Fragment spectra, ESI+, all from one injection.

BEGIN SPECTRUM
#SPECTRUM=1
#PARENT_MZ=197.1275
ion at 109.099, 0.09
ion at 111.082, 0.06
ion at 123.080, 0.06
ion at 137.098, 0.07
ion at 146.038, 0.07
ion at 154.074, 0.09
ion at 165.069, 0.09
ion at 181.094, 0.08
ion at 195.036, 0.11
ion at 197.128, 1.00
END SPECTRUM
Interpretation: Tentative composition C10H17N2O2+. A better scan would help confirm this. Elutes at 119 s.

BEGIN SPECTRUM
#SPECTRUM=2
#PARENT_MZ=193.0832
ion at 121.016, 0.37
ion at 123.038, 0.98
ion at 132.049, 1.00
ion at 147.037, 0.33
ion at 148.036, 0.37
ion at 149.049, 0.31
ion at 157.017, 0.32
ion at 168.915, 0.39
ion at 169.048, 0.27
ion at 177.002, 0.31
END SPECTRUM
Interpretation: Tentative composition C9H14NaO3+. A better scan would help confirm this. Much of the strong signal is not assigned to this ion. Elutes at 122 s.

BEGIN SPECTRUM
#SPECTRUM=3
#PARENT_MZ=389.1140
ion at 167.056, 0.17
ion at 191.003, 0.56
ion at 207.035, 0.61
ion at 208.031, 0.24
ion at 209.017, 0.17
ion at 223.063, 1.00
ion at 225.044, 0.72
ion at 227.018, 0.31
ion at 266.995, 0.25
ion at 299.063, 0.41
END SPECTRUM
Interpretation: No annotation. Elutes at 117 s.

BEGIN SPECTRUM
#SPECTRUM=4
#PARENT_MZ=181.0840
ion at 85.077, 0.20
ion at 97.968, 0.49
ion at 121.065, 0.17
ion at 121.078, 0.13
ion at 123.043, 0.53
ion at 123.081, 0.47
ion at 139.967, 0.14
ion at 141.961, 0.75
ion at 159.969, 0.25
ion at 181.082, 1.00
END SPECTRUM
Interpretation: Reads as inorganic or metal-containing ion. A better scan would help confirm this. Confidence 0.78. Elutes at 112 s.

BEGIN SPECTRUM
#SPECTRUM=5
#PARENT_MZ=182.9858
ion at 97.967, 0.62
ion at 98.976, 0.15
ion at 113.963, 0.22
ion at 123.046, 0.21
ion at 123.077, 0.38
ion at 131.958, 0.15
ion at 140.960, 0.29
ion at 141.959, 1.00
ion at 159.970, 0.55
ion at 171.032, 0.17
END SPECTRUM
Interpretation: Likely iron adduct ion: FeC5H7N2O2+. A better scan would help confirm this. Confidence 0.69. Elutes at 127 s.

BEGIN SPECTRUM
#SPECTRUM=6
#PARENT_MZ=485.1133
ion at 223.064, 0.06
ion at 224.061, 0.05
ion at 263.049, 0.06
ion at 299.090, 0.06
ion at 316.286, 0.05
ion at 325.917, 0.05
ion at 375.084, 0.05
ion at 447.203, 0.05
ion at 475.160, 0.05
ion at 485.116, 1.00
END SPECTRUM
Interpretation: Tentative composition C23H21F3N2NaO3S+. Another ion of the same compound would help confirm this. Confidence 0.74. Elutes at 116 s.

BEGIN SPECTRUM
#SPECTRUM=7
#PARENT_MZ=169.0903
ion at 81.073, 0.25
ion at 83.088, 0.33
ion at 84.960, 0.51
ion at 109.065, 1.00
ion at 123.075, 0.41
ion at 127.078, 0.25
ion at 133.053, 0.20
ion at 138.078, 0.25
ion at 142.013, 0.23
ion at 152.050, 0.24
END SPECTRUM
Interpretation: No annotation. Elutes at 120 s.

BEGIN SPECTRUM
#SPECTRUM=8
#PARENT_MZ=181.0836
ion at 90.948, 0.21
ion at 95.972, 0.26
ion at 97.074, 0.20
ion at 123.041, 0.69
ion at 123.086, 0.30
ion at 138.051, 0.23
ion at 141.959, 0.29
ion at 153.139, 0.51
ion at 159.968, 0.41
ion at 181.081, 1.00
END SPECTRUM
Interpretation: Reads as inorganic or metal-containing ion. A better scan would help confirm this. Confidence 0.77. Elutes at 126 s.

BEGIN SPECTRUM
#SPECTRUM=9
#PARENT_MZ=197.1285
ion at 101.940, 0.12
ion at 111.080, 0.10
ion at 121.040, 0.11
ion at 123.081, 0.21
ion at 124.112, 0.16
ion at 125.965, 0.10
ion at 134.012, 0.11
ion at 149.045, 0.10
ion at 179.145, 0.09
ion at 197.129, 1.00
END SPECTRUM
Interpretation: The ion is C10H17N2O2+. A better scan would help confirm this. Elutes at 123 s.

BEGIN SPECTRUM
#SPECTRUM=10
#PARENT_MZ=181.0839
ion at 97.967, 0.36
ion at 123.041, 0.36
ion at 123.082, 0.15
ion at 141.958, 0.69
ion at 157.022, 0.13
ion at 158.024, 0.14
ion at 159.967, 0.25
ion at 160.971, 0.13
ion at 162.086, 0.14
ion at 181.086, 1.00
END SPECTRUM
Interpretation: No confident match or formula. Elutes at 133 s.

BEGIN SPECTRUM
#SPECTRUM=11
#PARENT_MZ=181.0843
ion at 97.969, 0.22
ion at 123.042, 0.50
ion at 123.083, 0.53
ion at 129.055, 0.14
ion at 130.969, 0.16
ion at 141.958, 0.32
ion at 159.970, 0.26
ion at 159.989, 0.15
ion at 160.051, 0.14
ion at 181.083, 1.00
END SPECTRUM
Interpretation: Reads as inorganic or metal-containing ion. A better scan would help confirm this. Confidence 0.77. Elutes at 124 s.

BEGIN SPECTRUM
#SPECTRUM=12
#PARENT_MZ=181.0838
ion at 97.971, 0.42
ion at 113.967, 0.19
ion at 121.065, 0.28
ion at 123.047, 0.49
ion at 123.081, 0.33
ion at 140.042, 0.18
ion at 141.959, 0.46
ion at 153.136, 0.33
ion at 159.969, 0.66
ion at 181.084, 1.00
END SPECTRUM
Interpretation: Reads as inorganic or metal-containing ion. A better scan would help confirm this. Confidence 0.78. Elutes at 115 s.

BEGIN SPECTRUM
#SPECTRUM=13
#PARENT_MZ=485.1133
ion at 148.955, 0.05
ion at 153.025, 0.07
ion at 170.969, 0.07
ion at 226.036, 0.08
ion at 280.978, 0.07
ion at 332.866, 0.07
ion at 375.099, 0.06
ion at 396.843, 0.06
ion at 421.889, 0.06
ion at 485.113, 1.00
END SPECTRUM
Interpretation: Tentative composition C23H21F3N2NaO3S+. Another ion of the same compound would help confirm this. Elutes at 109 s.

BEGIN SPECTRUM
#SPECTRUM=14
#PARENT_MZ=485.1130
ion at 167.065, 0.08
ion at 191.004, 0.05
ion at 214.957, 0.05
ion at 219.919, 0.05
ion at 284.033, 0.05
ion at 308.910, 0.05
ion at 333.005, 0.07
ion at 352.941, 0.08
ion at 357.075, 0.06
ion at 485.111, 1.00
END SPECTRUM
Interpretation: Tentative composition C23H21F3N2NaO3S+. Another ion of the same compound would help confirm this. Confidence 0.77. Elutes at 112 s.

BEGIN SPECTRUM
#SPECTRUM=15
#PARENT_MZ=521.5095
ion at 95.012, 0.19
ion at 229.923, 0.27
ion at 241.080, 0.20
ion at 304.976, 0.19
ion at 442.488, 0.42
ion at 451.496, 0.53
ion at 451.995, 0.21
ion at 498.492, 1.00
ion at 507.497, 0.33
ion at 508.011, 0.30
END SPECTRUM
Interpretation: Small ions: 95.012 C5H3O2+. Elutes at 132 s.

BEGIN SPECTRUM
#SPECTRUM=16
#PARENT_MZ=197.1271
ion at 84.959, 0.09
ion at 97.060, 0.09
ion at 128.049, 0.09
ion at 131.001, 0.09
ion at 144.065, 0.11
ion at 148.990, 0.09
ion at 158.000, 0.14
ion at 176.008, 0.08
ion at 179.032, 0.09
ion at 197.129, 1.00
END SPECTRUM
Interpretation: Unassigned. Elutes at 125 s.

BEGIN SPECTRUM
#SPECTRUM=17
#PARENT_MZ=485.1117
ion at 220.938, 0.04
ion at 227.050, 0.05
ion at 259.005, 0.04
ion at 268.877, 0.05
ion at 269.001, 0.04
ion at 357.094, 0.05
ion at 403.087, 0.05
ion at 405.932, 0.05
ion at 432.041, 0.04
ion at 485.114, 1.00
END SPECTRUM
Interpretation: Tentative composition C23H21F3N2NaO3S+. Another ion of the same compound would help confirm this. Confidence 0.73. Elutes at 115 s.

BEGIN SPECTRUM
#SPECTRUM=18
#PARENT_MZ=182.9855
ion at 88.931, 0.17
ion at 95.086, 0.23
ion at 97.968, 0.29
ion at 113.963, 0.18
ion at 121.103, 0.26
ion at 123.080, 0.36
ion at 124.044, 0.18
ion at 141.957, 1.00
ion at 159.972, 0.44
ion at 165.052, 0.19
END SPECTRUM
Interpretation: Likely iron adduct ion: FeC5H7N2O2+. A better scan would help confirm this. Confidence 0.68. Elutes at 135 s.

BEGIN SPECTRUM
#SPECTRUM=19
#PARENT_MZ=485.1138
ion at 175.038, 0.05
ion at 203.050, 0.06
ion at 209.028, 0.05 C10H9O3S+
ion at 224.755, 0.05
ion at 225.066, 0.06
ion at 279.042, 0.07
ion at 301.064, 0.08
ion at 449.820, 0.05
ion at 458.825, 0.05
ion at 485.112, 1.00 precursor
END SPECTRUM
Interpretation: Tentative composition C23H21F3N2NaO3S+. Another ion of the same compound would help confirm this. Confidence 0.61. Elutes at 120 s.

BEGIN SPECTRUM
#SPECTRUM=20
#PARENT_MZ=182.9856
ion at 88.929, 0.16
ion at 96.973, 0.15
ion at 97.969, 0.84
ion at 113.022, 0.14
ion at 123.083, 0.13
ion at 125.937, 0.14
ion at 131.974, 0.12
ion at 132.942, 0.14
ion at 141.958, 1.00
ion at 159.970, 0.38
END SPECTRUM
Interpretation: Reads as inorganic or metal-containing ion. Confidence 0.65. Elutes at 117 s.

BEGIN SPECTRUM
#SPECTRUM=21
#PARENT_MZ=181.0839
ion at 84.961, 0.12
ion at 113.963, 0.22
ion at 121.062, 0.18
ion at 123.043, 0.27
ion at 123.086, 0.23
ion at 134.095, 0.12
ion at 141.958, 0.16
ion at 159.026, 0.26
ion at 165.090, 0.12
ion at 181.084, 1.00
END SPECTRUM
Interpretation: Tentative composition C8H14NaO3+. The call may need more than this one scan. Elutes at 135 s.

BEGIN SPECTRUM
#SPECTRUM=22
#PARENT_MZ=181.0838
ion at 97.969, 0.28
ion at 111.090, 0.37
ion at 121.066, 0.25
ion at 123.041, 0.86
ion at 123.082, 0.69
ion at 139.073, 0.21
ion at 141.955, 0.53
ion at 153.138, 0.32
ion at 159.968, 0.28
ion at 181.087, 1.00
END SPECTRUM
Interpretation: Reads as inorganic or metal-containing ion. A better scan would help confirm this. Confidence 0.78. Elutes at 129 s.

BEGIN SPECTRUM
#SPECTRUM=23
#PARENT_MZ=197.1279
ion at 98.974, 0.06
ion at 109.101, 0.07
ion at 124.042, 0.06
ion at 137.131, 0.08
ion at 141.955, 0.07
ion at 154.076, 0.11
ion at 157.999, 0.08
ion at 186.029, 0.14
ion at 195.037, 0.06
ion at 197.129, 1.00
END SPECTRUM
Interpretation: Tentative composition C10H17N2O2+. A better scan would help confirm this. Elutes at 118 s.

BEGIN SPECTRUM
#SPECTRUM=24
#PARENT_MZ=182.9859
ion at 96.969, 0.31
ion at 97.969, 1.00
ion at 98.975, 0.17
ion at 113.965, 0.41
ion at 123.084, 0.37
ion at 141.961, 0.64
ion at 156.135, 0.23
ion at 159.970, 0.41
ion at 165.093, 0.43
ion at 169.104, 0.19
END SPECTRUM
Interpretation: Reads as inorganic or metal-containing ion. A better scan would help confirm this. Confidence 0.78. Elutes at 123 s.

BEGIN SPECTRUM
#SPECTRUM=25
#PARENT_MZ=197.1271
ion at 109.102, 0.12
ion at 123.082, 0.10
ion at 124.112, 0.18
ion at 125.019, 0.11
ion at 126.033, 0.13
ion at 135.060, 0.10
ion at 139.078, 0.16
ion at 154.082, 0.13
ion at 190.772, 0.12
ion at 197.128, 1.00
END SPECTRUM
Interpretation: Small ions: 124.112 C8H14N+. Elutes at 114 s.

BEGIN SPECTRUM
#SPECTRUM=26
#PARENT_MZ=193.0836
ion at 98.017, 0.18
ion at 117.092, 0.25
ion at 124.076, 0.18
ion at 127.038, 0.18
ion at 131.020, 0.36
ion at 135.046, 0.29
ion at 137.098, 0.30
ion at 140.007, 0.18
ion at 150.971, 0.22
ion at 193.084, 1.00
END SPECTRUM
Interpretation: Tentative composition C9H14NaO3+. A better scan would help confirm this. Elutes at 123 s.

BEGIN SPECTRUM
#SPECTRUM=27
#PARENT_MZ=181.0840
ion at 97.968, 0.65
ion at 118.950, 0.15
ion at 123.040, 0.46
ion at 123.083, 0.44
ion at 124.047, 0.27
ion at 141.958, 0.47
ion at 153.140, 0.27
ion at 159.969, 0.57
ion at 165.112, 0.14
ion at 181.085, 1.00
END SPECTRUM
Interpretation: Reads as inorganic or metal-containing ion. A better scan would help confirm this. Confidence 0.78. Elutes at 118 s.

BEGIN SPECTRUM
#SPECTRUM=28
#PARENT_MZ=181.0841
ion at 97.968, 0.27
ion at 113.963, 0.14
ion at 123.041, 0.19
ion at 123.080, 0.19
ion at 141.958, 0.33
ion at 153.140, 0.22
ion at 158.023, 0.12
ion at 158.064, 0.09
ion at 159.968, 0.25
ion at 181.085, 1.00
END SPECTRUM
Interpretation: Tentative composition C8H14NaO3+. The call may need more than this one scan. Elutes at 131 s.

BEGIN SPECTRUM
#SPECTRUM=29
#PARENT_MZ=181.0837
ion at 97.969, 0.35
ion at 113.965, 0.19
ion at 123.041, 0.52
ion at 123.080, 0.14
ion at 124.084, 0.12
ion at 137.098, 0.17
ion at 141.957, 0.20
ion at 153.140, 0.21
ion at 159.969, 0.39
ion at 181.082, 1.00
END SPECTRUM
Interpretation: Reads as inorganic or metal-containing ion. A better scan would help confirm this. Confidence 0.78. Elutes at 127 s.

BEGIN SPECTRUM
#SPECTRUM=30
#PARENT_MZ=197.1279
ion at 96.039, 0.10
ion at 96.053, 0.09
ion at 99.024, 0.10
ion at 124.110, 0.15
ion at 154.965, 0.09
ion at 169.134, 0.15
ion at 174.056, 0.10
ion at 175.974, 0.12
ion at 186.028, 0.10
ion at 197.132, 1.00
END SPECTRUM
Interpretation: Neutral losses: CO to 169.134. Elutes at 120 s.

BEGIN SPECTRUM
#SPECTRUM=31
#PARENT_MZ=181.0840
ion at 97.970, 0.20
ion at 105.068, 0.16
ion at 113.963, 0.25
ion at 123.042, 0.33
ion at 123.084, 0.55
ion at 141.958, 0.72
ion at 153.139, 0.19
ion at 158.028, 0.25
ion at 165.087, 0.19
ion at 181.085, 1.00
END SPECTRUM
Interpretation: Reads as inorganic or metal-containing ion. A better scan would help confirm this. Confidence 0.78. Elutes at 123 s.

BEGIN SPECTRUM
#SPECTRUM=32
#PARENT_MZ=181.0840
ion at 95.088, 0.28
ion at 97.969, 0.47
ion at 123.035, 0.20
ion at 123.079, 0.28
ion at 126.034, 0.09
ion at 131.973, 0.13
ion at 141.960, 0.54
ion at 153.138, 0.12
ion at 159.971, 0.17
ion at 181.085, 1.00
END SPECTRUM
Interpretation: Tentative composition C8H14NaO3+. Much of the strong signal is not assigned to this ion. Elutes at 117 s.

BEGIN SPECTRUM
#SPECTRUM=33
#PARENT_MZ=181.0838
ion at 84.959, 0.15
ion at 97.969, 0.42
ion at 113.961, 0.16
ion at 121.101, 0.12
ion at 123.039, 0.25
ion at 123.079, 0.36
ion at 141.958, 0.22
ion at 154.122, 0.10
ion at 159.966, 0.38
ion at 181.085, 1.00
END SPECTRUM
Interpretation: Reads as inorganic or metal-containing ion. A better scan would help confirm this. Confidence 0.78. Elutes at 114 s.

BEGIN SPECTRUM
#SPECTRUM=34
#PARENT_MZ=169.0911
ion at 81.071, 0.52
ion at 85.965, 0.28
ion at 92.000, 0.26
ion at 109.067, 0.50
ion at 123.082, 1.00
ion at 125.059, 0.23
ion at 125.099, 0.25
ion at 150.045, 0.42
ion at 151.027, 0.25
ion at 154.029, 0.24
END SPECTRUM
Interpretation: Unknown. Elutes at 121 s.

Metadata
Instrument: maXis
Run details: method: maXis; run type: blank
Dataset: UCSF E lenta cultures of 30 isolates
